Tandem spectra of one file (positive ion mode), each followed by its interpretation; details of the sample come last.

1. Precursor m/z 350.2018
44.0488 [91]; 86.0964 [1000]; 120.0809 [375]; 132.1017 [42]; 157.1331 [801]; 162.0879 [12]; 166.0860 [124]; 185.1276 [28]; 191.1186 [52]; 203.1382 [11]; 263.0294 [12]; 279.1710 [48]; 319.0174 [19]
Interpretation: Small ions: 120.0809 C8H10N+, 86.0964 C5H12N+, 44.0488 C2H6N+. Often a marker: 120.0809 (phenylalanine immonium), 86.0964 (leucine or isoleucine immonium); isomers are possible. tR 196 s.

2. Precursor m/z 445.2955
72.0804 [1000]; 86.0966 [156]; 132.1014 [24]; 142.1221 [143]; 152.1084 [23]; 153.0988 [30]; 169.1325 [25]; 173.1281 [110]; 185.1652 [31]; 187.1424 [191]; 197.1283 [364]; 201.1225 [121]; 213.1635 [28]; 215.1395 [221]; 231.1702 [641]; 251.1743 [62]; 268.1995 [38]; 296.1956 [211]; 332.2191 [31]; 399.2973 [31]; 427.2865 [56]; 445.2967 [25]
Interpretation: Small ions: 86.0966 C5H12N+, 72.0804 C4H10N+. Often a marker: 86.0966 (leucine or isoleucine immonium); isomers are possible. tR 190 s.

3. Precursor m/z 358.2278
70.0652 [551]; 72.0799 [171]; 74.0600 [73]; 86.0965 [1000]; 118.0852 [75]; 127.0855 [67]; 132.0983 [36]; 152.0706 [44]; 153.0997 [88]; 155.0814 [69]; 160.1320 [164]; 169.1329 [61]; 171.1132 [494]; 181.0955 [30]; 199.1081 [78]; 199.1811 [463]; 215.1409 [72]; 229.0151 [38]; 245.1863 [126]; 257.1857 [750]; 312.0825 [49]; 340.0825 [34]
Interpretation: Small ions: 118.0852 C5H12NO2+, 86.0965 C5H12N+, 74.0600 C3H8NO+, 72.0799 C4H10N+, 70.0652 C4H8N+. Often a marker: 86.0965 (leucine or isoleucine immonium), 70.0652 (proline immonium); isomers are possible. tR 193 s.

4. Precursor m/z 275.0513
69.0336 [260] [C4H5O+]; 117.0700 [71]; 129.0695 [76] [C10H9+ loss of C4H2O6]; 145.0644 [92] [C10H9O+ loss of C4H2O5]; 147.0802 [61]; 157.0648 [76] [C11H9O+ loss of C3H2O5]; 163.0752 [195]; 173.0593 [317] [C11H9O2+ loss of C3H2O4]; 175.0756 [156] [C11H11O2+ loss of C3O4]; 177.0543 [88] [C10H9O3+ loss of C4H2O3]; 185.0598 [61] [C12H9O2+ loss of C2H2O4]; 189.0179 [212]; 191.0705 [1000] [C11H11O3+ loss of C3O3]; 193.0493 [140] [C10H9O4+ loss of C4H2O2]; 201.0541 [275] [C12H9O3+ loss of C2H2O3]; 203.0698 [69] [C12H11O3+ loss of C2O3]; 213.0546 [75] [C13H9O3+ loss of CH2O3]; 219.0650 [383] [C12H11O4+ loss of C2O2]; 229.0497 [281] [C13H9O4+ loss of CH2O2]; 231.0647 [126] [C13H11O4+ loss of CO2]; 247.0599 [294] [C13H11O5+ loss of CO]; 257.0439 [116] [C14H9O5+ loss of H2O]
Interpretation: C14H11O6+; most likely C14H10O6 as [M+H]+. No structure assigned. Estimated probability 0.74. tR 194 s.

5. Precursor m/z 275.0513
69.0337 [290] [C4H5O+]; 129.0694 [95] [C10H9+ loss of C4H2O6]; 145.0647 [102] [C10H9O+ loss of C4H2O5]; 147.0802 [64]; 157.0641 [81] [C11H9O+ loss of C3H2O5]; 163.0751 [201]; 165.0182 [72] [C8H5O4+ loss of C6H6O2]; 173.0596 [324] [C11H9O2+ loss of C3H2O4]; 175.0755 [128] [C11H11O2+ loss of C3O4]; 177.0542 [106] [C10H9O3+ loss of C4H2O3]; 185.0593 [63] [C12H9O2+ loss of C2H2O4]; 189.0181 [224]; 191.0707 [1000] [C11H11O3+ loss of C3O3]; 193.0493 [158] [C10H9O4+ loss of C4H2O2]; 201.0546 [287] [C12H9O3+ loss of C2H2O3]; 203.0698 [86] [C12H11O3+ loss of C2O3]; 213.0540 [87] [C13H9O3+ loss of CH2O3]; 219.0650 [403] [C12H11O4+ loss of C2O2]; 229.0491 [262] [C13H9O4+ loss of CH2O2]; 231.0652 [146] [C13H11O4+ loss of CO2]; 247.0601 [328] [C13H11O5+ loss of CO]; 257.0446 [125] [C14H9O5+ loss of H2O]
Interpretation: Ion formula probably C14H11O6+. Estimated probability 0.80. tR 194 s.

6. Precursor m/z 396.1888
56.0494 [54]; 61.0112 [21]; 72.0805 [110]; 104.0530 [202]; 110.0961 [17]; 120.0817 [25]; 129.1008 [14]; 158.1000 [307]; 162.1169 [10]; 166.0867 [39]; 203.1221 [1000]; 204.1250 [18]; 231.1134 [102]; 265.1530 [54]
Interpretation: Ion formula probably C17H31KN3O5+. This ion alone may not settle the call. Some main peaks are unassigned, so the spectrum may be mixed. tR 196 s.

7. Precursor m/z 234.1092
107.0489 [234] [C7H7O+ loss of C6H9NO2]; 128.0704 [376] [C6H10NO2+ loss of C7H6O]; 203.0691 [6]; 206.1173 [13]; 234.1128 [1000] [precursor]
Interpretation: C13H16NO3+; most likely C13H15NO3 as [M+H]+. No structure assigned. Estimated probability 0.84. tR 189 s.

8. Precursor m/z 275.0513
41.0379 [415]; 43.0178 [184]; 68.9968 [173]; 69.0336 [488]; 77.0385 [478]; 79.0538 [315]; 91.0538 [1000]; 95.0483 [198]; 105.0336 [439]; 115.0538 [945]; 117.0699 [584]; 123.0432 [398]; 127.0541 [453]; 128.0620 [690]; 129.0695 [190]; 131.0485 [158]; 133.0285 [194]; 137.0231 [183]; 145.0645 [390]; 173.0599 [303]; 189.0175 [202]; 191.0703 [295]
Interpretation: Small ions: 117.0699 C9H9+, 115.0538 C9H7+, 91.0538 C7H7+, 79.0538 C6H7+, 77.0385 C6H5+, 43.0178 C2H3O+, 41.0379 C3H5+. Often a marker: 91.0538 (benzyl or tropylium); isomers are possible. Tentative formulas, best first: C12H12NaO6+ 0.16; C12H10F3O4+ 0.08. tR 197 s.

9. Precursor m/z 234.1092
100.0753 [6]; 107.0493 [245] [C7H7O+ loss of C6H9NO2]; 128.0706 [373] [C6H10NO2+ loss of C7H6O]; 177.0911 [5]; 203.0695 [5]; 206.1172 [10]; 234.1130 [1000] [precursor]
Interpretation: C13H16NO3+; most likely C13H15NO3 as [M+H]+. No structure assigned. Estimated probability 0.84. tR 192 s.

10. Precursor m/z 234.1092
107.0490 [249] [C7H7O+ loss of C6H9NO2]; 128.0702 [384] [C6H10NO2+ loss of C7H6O]; 206.1170 [9]; 234.1127 [1000] [precursor]
Interpretation: C13H16NO3+; most likely C13H15NO3 as [M+H]+. No structure assigned. Estimated probability 0.84. tR 193 s.

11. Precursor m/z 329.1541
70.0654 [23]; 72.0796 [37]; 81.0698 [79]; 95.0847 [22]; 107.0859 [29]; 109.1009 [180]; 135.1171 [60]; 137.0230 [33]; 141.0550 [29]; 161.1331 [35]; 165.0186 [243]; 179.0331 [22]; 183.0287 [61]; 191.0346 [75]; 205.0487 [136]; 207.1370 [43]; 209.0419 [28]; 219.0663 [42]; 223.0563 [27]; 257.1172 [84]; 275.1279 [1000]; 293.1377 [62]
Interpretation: Small ions: 135.1171 C10H15+, 109.1009 C8H13+, 81.0698 C6H9+. tR 196 s.

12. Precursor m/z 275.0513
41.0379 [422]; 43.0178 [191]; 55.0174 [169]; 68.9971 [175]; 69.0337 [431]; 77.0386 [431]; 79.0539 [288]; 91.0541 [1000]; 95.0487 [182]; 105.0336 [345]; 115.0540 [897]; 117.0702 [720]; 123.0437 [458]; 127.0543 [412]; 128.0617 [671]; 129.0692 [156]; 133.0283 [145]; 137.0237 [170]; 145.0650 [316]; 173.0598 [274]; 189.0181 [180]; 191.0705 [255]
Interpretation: Small ions: 117.0702 C9H9+, 115.0540 C9H7+, 91.0541 C7H7+, 79.0539 C6H7+, 77.0386 C6H5+, 69.0337 C4H5O+, 55.0174 C3H3O+, 43.0178 C2H3O+, 41.0379 C3H5+. Often a marker: 91.0541 (benzyl or tropylium); isomers are possible. Tentative formulas, best first: C12H12NaO6+ 0.17; C12H10F3O4+ 0.09. tR 195 s.

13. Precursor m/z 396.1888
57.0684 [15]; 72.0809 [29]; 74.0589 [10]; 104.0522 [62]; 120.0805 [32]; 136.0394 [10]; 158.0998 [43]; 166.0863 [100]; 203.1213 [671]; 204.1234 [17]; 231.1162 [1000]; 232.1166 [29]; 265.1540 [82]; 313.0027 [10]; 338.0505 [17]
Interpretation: Ion formula probably C17H31KN3O5+. This ion alone may not settle the call. tR 196 s.

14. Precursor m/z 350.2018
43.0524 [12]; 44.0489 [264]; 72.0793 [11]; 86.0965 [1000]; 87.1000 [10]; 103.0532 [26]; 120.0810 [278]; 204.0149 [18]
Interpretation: Small ions: 120.0810 C8H10N+, 86.0965 C5H12N+, 44.0489 C2H6N+. Often a marker: 120.0810 (phenylalanine immonium), 86.0965 (leucine or isoleucine immonium); isomers are possible. tR 196 s.

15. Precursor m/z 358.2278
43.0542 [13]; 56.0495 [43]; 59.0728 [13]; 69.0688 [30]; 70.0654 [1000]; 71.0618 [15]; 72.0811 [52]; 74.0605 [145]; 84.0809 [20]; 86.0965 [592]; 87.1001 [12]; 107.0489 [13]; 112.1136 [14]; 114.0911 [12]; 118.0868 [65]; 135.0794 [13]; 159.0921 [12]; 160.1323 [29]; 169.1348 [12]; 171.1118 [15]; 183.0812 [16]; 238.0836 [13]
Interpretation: Small ions: 118.0868 C5H12NO2+, 86.0965 C5H12N+, 74.0605 C3H8NO+, 72.0811 C4H10N+, 70.0654 C4H8N+. Often a marker: 86.0965 (leucine or isoleucine immonium), 70.0654 (proline immonium); isomers are possible. tR 193 s.

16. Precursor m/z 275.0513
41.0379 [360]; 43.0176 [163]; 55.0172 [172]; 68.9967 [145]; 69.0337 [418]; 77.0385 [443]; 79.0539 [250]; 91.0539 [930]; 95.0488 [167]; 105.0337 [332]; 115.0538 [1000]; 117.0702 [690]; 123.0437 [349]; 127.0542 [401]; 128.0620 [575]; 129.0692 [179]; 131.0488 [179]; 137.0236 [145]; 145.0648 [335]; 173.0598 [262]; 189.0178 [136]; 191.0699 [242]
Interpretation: Small ions: 117.0702 C9H9+, 115.0538 C9H7+, 91.0539 C7H7+, 79.0539 C6H7+, 77.0385 C6H5+, 69.0337 C4H5O+, 55.0172 C3H3O+, 43.0176 C2H3O+, 41.0379 C3H5+. Often a marker: 91.0539 (benzyl or tropylium); isomers are possible. Tentative formulas, best first: C12H12NaO6+ 0.16. tR 194 s.

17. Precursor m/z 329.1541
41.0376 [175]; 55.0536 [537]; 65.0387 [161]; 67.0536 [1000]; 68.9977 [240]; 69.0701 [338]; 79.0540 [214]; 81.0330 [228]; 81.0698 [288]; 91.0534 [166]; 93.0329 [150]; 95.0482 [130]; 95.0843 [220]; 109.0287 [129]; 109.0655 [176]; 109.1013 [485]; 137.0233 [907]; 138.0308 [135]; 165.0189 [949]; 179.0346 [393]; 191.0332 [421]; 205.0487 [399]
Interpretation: Likely metal adduct ion. Estimated probability 0.52. tR 196 s.

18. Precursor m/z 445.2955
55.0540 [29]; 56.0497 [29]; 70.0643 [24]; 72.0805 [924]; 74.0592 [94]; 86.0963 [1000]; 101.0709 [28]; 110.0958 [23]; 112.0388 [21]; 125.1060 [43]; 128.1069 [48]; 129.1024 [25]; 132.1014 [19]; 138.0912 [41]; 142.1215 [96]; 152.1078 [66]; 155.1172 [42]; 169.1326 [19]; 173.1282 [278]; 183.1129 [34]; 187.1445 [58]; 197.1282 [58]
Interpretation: Small ions: 152.1078 C9H14NO+, 86.0963 C5H12N+, 74.0592 C3H8NO+, 72.0805 C4H10N+. Often a marker: 86.0963 (leucine or isoleucine immonium); isomers are possible. tR 189 s.

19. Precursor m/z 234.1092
107.0491 [258] [C7H7O+ loss of C6H9NO2]; 128.0706 [357] [C6H10NO2+ loss of C7H6O]; 206.1175 [11]; 234.1127 [1000] [precursor]
Interpretation: C13H16NO3+; most likely C13H15NO3 as [M+H]+. No structure assigned. Estimated probability 0.84. tR 190 s.

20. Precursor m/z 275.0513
69.0333 [49] [C4H5O+]; 91.0536 [7]; 129.0703 [8]; 157.0643 [6]; 163.0754 [10]; 165.0181 [7]; 173.0596 [26] [C11H9O2+ loss of C3H2O4]; 175.0751 [28] [C11H11O2+ loss of C3O4]; 177.0534 [10]; 189.0178 [10]; 191.0703 [119] [C11H11O3+ loss of C3O3]; 193.0478 [6]; 201.0540 [55] [C12H9O3+ loss of C2H2O3]; 203.0704 [29] [C12H11O3+ loss of C2O3]; 213.0537 [18] [C13H9O3+ loss of CH2O3]; 219.0651 [423] [C12H11O4+ loss of C2O2]; 220.0674 [6]; 229.0495 [113] [C13H9O4+ loss of CH2O2]; 231.0652 [145] [C13H11O4+ loss of CO2]; 247.0604 [406] [C13H11O5+ loss of CO]; 257.0444 [304] [C14H9O5+ loss of H2O]; 275.0554 [1000] [precursor]
Interpretation: Ion formula probably C14H11O6+. Estimated probability 0.80. tR 197 s.

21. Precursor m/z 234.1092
107.0491 [267] [C7H7O+ loss of C6H9NO2]; 128.0704 [378] [C6H10NO2+ loss of C7H6O]; 206.1173 [13]; 234.1131 [1000] [precursor]
Interpretation: C13H16NO3+; most likely C13H15NO3 as [M+H]+. No structure assigned. Estimated probability 0.84. tR 195 s.

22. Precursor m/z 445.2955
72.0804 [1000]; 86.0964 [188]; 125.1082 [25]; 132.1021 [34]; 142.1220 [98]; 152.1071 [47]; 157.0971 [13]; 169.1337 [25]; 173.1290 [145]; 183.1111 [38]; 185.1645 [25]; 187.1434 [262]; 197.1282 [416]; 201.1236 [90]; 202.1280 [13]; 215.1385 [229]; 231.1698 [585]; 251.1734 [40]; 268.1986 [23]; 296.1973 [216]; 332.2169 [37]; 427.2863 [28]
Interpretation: Small ions: 86.0964 C5H12N+, 72.0804 C4H10N+. Often a marker: 86.0964 (leucine or isoleucine immonium); isomers are possible. tR 189 s.

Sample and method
Sample origin: Penicillium atrosanguineum
Mass spectrometer: 6545 Q-TOF LC/MS
Preparation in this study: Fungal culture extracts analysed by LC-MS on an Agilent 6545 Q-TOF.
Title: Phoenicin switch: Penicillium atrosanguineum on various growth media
